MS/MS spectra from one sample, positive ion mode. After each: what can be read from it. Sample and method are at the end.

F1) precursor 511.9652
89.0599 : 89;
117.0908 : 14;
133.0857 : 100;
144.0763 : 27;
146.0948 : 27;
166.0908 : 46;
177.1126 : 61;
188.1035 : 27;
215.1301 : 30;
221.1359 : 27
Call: Small ions: 144.0763 C5H10N3O2+, 133.0857 C6H13O3+, 117.0908 C6H13O2+, 89.0599 C4H9O2+. Possible markers: 133.0857 (polyethylene glycol unit), 89.0599 (polyethylene glycol unit). Eluted at 4.0 min.

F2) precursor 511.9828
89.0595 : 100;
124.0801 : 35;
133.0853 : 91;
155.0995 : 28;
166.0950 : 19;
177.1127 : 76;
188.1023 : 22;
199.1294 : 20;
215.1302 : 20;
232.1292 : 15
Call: Small ions: 89.0595 C4H9O2+. Possible markers: 89.0595 (polyethylene glycol unit). Eluted at 4.0 min.

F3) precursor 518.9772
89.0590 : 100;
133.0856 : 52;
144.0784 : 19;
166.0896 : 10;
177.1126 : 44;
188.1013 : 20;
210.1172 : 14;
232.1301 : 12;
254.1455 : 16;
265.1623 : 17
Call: Small ions: 133.0856 C6H13O3+. Possible markers: 133.0856 (polyethylene glycol unit). Eluted at 4.0 min.

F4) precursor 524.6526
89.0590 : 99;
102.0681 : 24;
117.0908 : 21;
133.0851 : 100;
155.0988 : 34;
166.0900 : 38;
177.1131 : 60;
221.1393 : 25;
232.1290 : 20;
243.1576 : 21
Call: Small ions: 117.0908 C6H13O2+. Eluted at 4.0 min.

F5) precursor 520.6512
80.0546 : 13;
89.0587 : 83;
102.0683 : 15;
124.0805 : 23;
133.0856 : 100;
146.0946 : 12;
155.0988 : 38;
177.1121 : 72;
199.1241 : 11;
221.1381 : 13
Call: Small ions: 133.0856 C6H13O3+. Possible markers: 133.0856 (polyethylene glycol unit). Eluted at 4.0 min.

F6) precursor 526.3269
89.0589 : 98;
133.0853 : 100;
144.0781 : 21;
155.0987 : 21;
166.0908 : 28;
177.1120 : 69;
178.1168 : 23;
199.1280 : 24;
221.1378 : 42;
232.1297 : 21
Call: Small ions: 133.0853 C6H13O3+. Possible markers: 133.0853 (polyethylene glycol unit). Eluted at 4.0 min.

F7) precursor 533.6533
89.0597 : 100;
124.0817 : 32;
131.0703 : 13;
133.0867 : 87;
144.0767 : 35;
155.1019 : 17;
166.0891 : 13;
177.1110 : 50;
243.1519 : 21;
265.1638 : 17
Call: Small ions: 144.0767 C5H10N3O2+, 131.0703 C6H11O3+, 89.0597 C4H9O2+. Possible markers: 89.0597 (polyethylene glycol unit). Eluted at 4.0 min.

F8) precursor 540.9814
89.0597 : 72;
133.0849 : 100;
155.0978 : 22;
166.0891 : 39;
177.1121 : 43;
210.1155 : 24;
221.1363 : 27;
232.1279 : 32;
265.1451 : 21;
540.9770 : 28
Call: Small ions: 89.0597 C4H9O2+. Possible markers: 89.0597 (polyethylene glycol unit). Eluted at 4.0 min.

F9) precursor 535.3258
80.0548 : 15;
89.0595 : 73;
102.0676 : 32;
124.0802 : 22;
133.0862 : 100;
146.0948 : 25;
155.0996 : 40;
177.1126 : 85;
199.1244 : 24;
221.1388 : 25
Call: Ion formula probably C30H47O8+. This scan alone may not settle the call. Estimated probability 0.82. Eluted at 4.0 min.

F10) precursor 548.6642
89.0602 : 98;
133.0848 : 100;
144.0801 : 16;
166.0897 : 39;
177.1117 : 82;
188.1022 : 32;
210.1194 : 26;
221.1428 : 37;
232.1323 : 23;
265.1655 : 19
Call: Small ions: 144.0801 C10H10N+, 89.0602 C4H9O2+. Possible markers: 89.0602 (polyethylene glycol unit). Eluted at 4.0 min.

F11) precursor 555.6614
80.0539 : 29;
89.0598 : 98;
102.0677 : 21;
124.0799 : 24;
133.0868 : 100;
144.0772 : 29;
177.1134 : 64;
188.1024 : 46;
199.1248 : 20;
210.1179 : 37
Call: Small ions: 89.0598 C4H9O2+. Possible markers: 89.0598 (polyethylene glycol unit). Eluted at 4.0 min.

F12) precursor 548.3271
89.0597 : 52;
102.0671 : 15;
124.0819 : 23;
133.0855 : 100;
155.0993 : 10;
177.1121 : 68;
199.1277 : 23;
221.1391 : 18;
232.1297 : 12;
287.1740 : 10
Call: [M+NH4]+ of C23H46O13; best candidate, uncertain: O=C(O)CCOCCOCCOCCOCCOCCOCCOCCOCCOCCOCCO. This scan alone may not settle the call. Estimated probability 0.55. Eluted at 4.0 min.
Peak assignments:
89.0597: C4H9O2+
133.0855: C6H13O3+
177.1121: C8H17O4+
221.1391: C10H21O5+
Possible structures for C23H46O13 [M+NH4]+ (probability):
O=C(O)CCOCCOCCOCCOCCOCCOCCOCCOCCOCCOCCO 0.55
none of these 0.45

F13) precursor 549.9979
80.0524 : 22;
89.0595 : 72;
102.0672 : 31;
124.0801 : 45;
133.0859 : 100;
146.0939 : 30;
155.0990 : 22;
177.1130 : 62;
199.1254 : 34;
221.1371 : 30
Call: Small ions: 133.0859 C6H13O3+, 89.0595 C4H9O2+. Possible markers: 133.0859 (polyethylene glycol unit), 89.0595 (polyethylene glycol unit). Eluted at 4.0 min.

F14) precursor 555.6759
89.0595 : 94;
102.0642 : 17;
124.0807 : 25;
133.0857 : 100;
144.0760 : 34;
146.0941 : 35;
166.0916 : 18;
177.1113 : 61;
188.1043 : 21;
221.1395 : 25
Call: Small ions: 133.0857 C6H13O3+, 89.0595 C4H9O2+. Possible markers: 133.0857 (polyethylene glycol unit), 89.0595 (polyethylene glycol unit). Eluted at 4.0 min.

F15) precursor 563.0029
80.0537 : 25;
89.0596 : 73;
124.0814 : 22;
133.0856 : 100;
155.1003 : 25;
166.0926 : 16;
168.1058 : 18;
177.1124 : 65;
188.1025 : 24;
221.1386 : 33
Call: Small ions: 133.0856 C6H13O3+, 89.0596 C4H9O2+. Possible markers: 133.0856 (polyethylene glycol unit), 89.0596 (polyethylene glycol unit). Eluted at 4.0 min.

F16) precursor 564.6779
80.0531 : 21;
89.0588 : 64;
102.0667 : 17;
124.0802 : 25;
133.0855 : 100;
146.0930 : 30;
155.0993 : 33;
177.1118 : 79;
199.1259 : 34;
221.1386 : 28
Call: Small ions: 133.0855 C6H13O3+. Possible markers: 133.0855 (polyethylene glycol unit). Eluted at 4.1 min.

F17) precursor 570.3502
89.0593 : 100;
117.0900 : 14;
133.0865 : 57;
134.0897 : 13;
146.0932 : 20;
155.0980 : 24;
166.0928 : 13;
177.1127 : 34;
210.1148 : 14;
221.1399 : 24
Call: Small ions: 89.0593 C4H9O2+. Possible markers: 89.0593 (polyethylene glycol unit). Eluted at 4.1 min.

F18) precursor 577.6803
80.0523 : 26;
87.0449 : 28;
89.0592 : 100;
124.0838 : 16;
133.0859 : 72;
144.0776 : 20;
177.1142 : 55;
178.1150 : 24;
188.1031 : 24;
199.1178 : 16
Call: Small ions: 133.0859 C6H13O3+, 89.0592 C4H9O2+. Possible markers: 133.0859 (polyethylene glycol unit), 89.0592 (polyethylene glycol unit). Eluted at 4.1 min.

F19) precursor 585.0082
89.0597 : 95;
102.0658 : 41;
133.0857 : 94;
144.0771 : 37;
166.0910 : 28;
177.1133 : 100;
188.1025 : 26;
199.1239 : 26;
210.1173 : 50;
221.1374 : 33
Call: Small ions: 144.0771 C5H10N3O2+, 133.0857 C6H13O3+, 102.0658 C3H8N3O+, 89.0597 C4H9O2+. Possible markers: 133.0857 (polyethylene glycol unit), 89.0597 (polyethylene glycol unit). Eluted at 4.1 min.

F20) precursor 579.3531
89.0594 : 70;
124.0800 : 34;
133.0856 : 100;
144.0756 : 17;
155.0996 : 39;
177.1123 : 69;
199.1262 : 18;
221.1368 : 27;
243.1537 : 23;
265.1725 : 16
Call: Ion formula probably C32H51O9+. This scan alone may not settle the call. Estimated probability 0.86. Eluted at 4.1 min.

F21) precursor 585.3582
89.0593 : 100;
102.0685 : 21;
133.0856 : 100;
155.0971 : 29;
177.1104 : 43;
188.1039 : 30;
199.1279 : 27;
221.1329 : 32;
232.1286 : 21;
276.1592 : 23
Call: Small ions: 133.0856 C6H13O3+, 89.0593 C4H9O2+. Possible markers: 133.0856 (polyethylene glycol unit), 89.0593 (polyethylene glycol unit). Eluted at 4.1 min.

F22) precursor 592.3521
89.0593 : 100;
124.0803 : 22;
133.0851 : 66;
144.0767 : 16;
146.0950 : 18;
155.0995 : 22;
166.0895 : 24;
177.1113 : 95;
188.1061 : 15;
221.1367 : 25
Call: Small ions: 144.0767 C5H10N3O2+, 89.0593 C4H9O2+. Possible markers: 89.0593 (polyethylene glycol unit). Eluted at 4.1 min.

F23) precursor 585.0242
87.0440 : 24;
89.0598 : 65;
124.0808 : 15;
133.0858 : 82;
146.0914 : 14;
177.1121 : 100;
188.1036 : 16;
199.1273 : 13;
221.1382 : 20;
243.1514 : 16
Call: Small ions: 133.0858 C6H13O3+, 89.0598 C4H9O2+, 87.0440 C4H7O2+. Possible markers: 133.0858 (polyethylene glycol unit), 89.0598 (polyethylene glycol unit). Eluted at 4.1 min.

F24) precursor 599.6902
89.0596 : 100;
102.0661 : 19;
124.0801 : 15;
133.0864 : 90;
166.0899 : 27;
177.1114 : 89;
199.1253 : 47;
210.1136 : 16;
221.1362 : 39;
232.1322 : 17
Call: Small ions: 102.0661 C3H8N3O+, 89.0596 C4H9O2+. Possible markers: 89.0596 (polyethylene glycol unit). Eluted at 4.1 min.

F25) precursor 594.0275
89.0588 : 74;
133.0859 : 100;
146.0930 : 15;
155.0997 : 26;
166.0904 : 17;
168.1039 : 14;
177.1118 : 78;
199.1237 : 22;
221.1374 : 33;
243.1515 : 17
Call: Small ions: 133.0859 C6H13O3+. Possible markers: 133.0859 (polyethylene glycol unit). Eluted at 4.1 min.

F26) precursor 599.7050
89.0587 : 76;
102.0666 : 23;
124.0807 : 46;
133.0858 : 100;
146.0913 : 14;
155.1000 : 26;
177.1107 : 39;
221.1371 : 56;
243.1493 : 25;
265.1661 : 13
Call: Small ions: 133.0858 C6H13O3+, 102.0666 C3H8N3O+. Possible markers: 133.0858 (polyethylene glycol unit). Eluted at 4.1 min.

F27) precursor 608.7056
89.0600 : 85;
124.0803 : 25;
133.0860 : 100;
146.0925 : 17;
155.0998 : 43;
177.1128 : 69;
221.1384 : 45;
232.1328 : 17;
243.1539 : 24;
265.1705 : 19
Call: Small ions: 146.0925 C5H12N3O2+, 133.0860 C6H13O3+, 89.0600 C4H9O2+. Possible markers: 133.0860 (polyethylene glycol unit), 89.0600 (polyethylene glycol unit). Eluted at 4.1 min.

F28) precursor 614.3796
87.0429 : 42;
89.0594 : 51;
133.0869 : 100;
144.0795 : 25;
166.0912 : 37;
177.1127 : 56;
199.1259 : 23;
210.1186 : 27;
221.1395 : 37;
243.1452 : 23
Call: Ion formula probably C32H57NO8P+. This scan alone may not settle the call. Eluted at 4.1 min.

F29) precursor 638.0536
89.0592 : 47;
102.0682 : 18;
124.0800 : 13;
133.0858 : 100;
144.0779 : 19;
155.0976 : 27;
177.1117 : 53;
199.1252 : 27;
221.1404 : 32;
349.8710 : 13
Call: Small ions: 133.0858 C6H13O3+, 89.0592 C4H9O2+. Possible markers: 133.0858 (polyethylene glycol unit), 89.0592 (polyethylene glycol unit). Eluted at 4.1 min.

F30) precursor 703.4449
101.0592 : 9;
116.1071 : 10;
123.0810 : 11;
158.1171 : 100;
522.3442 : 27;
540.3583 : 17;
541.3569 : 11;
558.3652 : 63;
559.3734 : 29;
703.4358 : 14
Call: Small ions: 158.1171 C8H16NO2+, 116.1071 C6H14NO+, 101.0592 C5H9O2+. Eluted at 4.2 min.

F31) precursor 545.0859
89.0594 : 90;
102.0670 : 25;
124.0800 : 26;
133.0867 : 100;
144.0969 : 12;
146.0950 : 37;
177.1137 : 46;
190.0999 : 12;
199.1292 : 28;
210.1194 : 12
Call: Small ions: 89.0594 C4H9O2+. Possible markers: 89.0594 (polyethylene glycol unit). Eluted at 4.2 min.

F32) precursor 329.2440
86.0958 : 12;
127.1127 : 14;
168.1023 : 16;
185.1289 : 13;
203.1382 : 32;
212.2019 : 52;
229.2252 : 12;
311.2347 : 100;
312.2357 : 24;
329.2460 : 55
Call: Small ions: 168.1023 C9H14NO2+. Eluted at 4.2 min.

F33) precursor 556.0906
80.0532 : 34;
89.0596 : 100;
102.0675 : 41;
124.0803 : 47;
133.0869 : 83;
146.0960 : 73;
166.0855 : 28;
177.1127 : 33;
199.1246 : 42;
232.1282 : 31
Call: Small ions: 146.0960 C10H12N+, 89.0596 C4H9O2+. Possible markers: 89.0596 (polyethylene glycol unit). Eluted at 4.3 min.

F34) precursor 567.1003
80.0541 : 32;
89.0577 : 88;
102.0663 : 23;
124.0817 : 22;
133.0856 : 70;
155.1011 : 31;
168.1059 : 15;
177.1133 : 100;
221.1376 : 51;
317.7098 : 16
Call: Small ions: 133.0856 C6H13O3+, 102.0663 C3H8N3O+. Possible markers: 133.0856 (polyethylene glycol unit). Eluted at 4.3 min.

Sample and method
Organism: Homo sapiens
Mass spectrometer: maXis
Preparation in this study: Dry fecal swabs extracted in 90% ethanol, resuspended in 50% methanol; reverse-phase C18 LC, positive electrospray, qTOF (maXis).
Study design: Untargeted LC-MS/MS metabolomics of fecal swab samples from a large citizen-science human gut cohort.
Material: feces
Extract: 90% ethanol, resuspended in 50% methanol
Dataset: AmericanGut3K dataset
